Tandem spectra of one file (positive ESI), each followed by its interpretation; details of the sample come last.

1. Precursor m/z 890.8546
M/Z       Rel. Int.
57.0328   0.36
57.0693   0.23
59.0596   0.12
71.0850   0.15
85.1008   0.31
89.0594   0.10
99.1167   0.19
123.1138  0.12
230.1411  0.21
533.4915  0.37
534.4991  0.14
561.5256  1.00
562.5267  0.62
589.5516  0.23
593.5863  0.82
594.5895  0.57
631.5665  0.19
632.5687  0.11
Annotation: The ion is C57H112NO5+. Eluted at 11.8 min.

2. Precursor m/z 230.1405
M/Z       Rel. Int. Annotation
58.0637   0.02
59.0666   0.01
107.0622  0.01
109.0741  0.01
124.0865  0.05      C6H10N3+
132.0581  0.02
132.0775  0.01
148.0883  0.05
149.0830  0.01
172.0872  0.02      C10H10N3+ loss of C2H6N2
188.1206  0.01
189.1136  0.15      C10H13N4+ loss of C2H3N
190.1187  0.04
191.0917  0.02
191.1278  0.01      C10H15N4+ loss of C2HN
213.1131  0.09      C12H13N4+ loss of NH3
214.1060  0.02
230.1400  1.00      precursor
Annotation: Tentative composition C12H16N5+. A better scan would help confirm this. Confidence 0.78. Eluted at 12.0 min.

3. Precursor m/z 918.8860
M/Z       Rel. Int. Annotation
57.0339   0.38      C3H5O+
57.0688   0.34      C4H9+
71.0861   0.43      C5H11+
85.1019   0.44      C6H13+
95.0852   0.30      C7H11+
99.1152   0.23
281.2825  0.21      C19H37O+
561.5239  0.91      C37H69O3+
562.5269  0.27
589.5536  0.40      C39H73O3+
590.5601  0.23
591.5695  0.38      C39H75O3+
593.5820  0.18
621.6164  1.00      C41H81O3+
622.6191  0.40
659.6001  0.19
660.6047  0.19      C43H80O4+•
661.6141  0.44      C43H81O4+
Annotation: C59H116NO5+; most likely C59H112O5 as [M+NH4]+. No structure assigned. Confidence 0.84. Eluted at 12.0 min.

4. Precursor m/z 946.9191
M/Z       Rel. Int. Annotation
561.5237  0.27      C37H69O3+
562.5269  0.10
589.5546  0.10      C39H73O3+
590.5580  0.07
591.5697  0.06      C39H75O3+
619.6025  1.00      C41H79O3+
620.6049  0.47
621.6140  0.13
647.6329  0.07      C43H83O3+
649.6486  0.37      C43H85O3+
650.6525  0.16
659.5960  0.13
660.5980  0.06
673.6462  0.06      C45H85O3+
687.6283  0.07
929.8906  0.14      C61H117O5+ loss of NH3
930.8912  0.14
946.9162  0.67      precursor
Annotation: Tentative composition C61H120NO5+. Eluted at 12.1 min.

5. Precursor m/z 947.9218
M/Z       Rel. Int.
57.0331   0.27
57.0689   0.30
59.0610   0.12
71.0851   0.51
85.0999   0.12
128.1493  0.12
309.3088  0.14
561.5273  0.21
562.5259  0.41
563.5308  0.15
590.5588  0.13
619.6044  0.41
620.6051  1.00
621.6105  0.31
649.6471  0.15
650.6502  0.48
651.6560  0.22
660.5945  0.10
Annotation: Tentative composition C61H120NO5+. What was isolated is the M+1 isotope of that ion. Eluted at 12.1 min.

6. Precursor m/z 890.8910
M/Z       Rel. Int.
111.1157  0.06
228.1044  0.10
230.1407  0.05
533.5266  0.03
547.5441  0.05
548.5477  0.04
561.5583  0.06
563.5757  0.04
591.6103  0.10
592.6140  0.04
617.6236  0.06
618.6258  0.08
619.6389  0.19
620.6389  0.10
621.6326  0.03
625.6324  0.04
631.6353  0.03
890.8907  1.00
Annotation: A weak lead: Cer 58:1;O3, C58H115NO4, [M+H]+. Eluted at 12.1 min.

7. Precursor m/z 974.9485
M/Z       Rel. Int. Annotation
561.5209  0.10      C37H69O3+
589.5552  0.08      C39H73O3+
590.5599  0.09
591.5636  0.08
619.5994  0.27      C41H79O3+
620.6047  0.12
647.6326  1.00      C43H83O3+
648.6378  0.43
649.6486  0.31      C43H85O3+
650.6516  0.09
677.6750  0.10
678.6841  0.10
718.6754  0.14
957.9158  0.15      C63H121O5+ loss of NH3
958.9323  0.07
959.9374  0.09
960.9332  0.10      C62H122NO5+ loss of CH2
974.9423  0.44      precursor
Annotation: C63H124NO5+; most likely C63H120O5 as [M+NH4]+. No structure assigned. Class: Glycerolipids. A better scan would help confirm this. Confidence 0.82. Eluted at 12.2 min.

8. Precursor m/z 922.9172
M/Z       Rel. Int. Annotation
57.0328   0.39      C3H5O+
57.0693   0.45      C4H9+
59.0609   0.22
71.0855   0.64      C5H11+
83.0842   0.23
85.1013   0.71      C6H13+
95.0845   0.27      C7H11+
127.1473  0.37      C9H19+
537.5240  0.30      C35H69O3+
565.5546  0.45      C37H73O3+
566.5550  0.28
593.5861  1.00      C39H77O3+
594.5894  0.43
621.5628  0.21
621.6168  0.49      C41H81O3+
649.6497  0.27      C43H85O3+
650.6509  0.36
663.6265  0.74
Annotation: Tentative composition C59H120NO5+. Eluted at 12.2 min.

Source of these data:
Run type: pooled QC
Method: lipidomics CSH positive MS/MS
Project: Metabolomics Workbench ST000354 - GNPS - Metabolite comparison of mouse gastric tissue and glands
Repository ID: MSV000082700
